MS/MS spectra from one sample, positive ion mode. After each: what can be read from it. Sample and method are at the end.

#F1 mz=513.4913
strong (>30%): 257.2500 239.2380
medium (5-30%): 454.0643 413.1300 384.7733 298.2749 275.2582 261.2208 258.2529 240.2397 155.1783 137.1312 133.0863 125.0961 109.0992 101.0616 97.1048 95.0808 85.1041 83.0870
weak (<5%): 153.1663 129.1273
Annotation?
Possibly a dimer of the ion at 257.2500. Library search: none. Formula candidates: C32H65O4+ (score 0.42, explains 44%). Retention 7.4 min.

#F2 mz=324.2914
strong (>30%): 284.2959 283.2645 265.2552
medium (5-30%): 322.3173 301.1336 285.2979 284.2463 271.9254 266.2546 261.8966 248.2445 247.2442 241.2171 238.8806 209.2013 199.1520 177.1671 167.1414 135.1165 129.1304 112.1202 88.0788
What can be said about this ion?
Best ion formula, uncertain: C20H38NO2+. Retention 7.6 min.
Assigned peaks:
- 283.2645 C18H35O2+
- 265.2552 C18H33O+
- 247.2442 C18H31+
- 241.2171 C15H29O2+
- 135.1165 C10H15+

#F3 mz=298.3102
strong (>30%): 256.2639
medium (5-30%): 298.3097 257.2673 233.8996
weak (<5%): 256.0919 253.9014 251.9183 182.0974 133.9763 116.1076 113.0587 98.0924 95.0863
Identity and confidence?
C19H40NO+; most likely C19H39NO as [M+H]+. No structure assigned. A better scan would help confirm this. Retention 8.0 min.
Chance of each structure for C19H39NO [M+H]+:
- 0.12 Hexadecanoic acid propylamide, CCCCCCCCCCCCCCCC(=O)NCCC
- 0.07 Palmitoylisopropylamide, CCCCCCCCCCCCCCCC(=O)NC(C)C
- 0.81 none of these
Assigned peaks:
- 298.3097 C19H40NO+ (precursor)
- 256.2639 C16H34NO+

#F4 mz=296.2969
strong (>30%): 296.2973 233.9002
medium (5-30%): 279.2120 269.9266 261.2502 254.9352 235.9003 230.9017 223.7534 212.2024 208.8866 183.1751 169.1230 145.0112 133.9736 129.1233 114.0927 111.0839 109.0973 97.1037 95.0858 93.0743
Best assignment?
Best ion formula, uncertain: C19H38NO+. A better scan would help confirm this. Some main peaks are unassigned, so the spectrum may be mixed. Retention 7.1 min.

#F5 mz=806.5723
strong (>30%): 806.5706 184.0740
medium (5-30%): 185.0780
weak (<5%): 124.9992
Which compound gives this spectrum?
C46H81NO8P+; most likely C46H80NO8P as [M+H]+. No structure assigned. A better scan would help confirm this. Retention 7.2 min.
Assigned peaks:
- 806.5706 C46H81NO8P+ (precursor)
- 184.0740 C5H15NO4P+

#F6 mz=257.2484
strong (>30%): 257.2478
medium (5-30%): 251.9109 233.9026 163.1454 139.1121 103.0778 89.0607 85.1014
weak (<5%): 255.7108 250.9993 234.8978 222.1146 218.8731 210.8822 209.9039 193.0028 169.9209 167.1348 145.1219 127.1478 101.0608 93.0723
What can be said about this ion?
Best ion formula, uncertain: C16H33O2+. Retention 7.3 min.

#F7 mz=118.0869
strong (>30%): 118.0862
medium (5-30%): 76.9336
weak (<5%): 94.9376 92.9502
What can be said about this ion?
Best ion formula, uncertain: C5H12NO2+. Retention 7.1 min.

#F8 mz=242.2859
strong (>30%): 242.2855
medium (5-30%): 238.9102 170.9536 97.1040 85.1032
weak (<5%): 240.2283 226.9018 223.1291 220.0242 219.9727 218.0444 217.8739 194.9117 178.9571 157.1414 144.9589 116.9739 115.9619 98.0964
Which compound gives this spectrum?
Best ion formula, uncertain: C16H36N+. A better scan would help confirm this. Retention 7.2 min.

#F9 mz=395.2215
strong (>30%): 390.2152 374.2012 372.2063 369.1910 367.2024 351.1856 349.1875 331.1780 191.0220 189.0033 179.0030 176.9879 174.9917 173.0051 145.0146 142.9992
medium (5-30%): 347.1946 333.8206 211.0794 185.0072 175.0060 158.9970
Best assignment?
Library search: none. Formula: undetermined. Retention 7.3 min.

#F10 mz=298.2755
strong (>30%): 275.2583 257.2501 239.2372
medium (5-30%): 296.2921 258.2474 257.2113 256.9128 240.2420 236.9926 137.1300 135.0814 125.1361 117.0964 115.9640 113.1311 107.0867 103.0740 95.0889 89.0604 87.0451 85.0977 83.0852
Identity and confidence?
The ion is C18H36NO2+. A better scan would help confirm this. Some main peaks are unassigned, so the spectrum may be mixed. Retention 7.4 min.

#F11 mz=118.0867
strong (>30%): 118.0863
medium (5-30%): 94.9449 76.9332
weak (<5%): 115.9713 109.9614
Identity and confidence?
The ion is C5H12NO2+. Retention 7.2 min.

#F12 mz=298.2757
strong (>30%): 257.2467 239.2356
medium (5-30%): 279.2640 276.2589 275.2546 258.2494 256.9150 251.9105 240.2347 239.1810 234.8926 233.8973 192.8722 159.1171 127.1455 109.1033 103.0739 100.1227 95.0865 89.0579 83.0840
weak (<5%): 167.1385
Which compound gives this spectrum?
The ion is C18H36NO2+. A better scan would help confirm this. Retention 7.4 min.
Assigned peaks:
- 257.2467 C16H33O2+
- 239.2356 C16H31O+
- 159.1171 C12H15+
- 95.0865 C7H11+

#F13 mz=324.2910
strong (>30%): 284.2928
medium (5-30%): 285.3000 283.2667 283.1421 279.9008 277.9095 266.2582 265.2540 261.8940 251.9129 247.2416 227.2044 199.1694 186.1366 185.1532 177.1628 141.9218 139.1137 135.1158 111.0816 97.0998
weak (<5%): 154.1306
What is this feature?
The ion is C20H38NO2+. A better scan would help confirm this. Retention 7.6 min.

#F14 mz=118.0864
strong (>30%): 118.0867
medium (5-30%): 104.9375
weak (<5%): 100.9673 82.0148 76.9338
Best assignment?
The ion is C5H12NO2+. Retention 7.7 min.

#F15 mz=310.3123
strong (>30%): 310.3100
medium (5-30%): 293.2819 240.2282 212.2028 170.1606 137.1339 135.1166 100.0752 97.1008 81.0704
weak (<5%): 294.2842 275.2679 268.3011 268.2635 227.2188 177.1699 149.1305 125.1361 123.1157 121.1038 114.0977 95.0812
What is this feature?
Best ion formula, uncertain: C20H40NO+. Retention 7.8 min.

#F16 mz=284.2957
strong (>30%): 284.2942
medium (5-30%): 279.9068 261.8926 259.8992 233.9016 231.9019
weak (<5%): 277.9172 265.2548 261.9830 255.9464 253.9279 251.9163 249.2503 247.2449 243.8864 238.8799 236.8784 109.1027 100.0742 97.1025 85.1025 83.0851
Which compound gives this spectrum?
Best ion formula, uncertain: C18H38NO+. Retention 7.0 min.

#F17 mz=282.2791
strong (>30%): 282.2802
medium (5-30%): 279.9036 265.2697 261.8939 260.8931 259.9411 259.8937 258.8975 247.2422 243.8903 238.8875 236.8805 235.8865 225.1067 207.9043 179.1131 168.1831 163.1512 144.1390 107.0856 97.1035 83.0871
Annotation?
Best ion formula, uncertain: C18H36NO+. Some main peaks are unassigned, so the spectrum may be mixed. Retention 6.9 min.

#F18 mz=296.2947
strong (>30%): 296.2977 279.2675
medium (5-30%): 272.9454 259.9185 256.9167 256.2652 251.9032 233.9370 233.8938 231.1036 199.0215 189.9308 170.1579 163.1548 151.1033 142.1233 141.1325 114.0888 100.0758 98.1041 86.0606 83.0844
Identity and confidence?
The ion is C19H38NO+. Retention 7.1 min.

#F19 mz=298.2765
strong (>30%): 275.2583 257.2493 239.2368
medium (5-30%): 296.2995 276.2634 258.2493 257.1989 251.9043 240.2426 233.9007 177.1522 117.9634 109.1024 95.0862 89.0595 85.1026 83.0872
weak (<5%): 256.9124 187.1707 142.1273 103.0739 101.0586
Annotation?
Best ion formula, uncertain: C18H36NO2+. A better scan would help confirm this. Retention 7.4 min.
Assigned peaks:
- 257.2493 C16H33O2+
- 239.2368 C16H31O+
- 187.1707 C11H23O2+
- 109.1024 C8H13+
- 95.0862 C7H11+
- 85.1026 C6H13+

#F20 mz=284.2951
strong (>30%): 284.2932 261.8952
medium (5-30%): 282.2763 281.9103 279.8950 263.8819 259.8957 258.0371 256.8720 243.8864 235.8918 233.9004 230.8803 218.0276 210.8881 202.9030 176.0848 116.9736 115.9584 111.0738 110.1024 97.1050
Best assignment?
Best ion formula, uncertain: C18H38NO+. Some main peaks are unassigned, so the spectrum may be mixed. Retention 7.0 min.

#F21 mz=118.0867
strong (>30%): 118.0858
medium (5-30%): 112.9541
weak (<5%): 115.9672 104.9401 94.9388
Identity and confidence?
Best ion formula, uncertain: C5H12NO2+. Retention 7.7 min.

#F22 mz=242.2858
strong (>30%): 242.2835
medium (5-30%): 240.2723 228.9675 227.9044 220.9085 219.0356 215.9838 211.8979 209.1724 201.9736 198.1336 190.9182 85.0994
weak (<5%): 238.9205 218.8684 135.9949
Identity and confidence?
Best ion formula, uncertain: C16H36N+. A better scan would help confirm this. Retention 7.1 min.

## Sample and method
Sample origin: Mus musculus
Acquired on: maXis
Treatment: poly I:C, Streptococcus
Material: serum
Project: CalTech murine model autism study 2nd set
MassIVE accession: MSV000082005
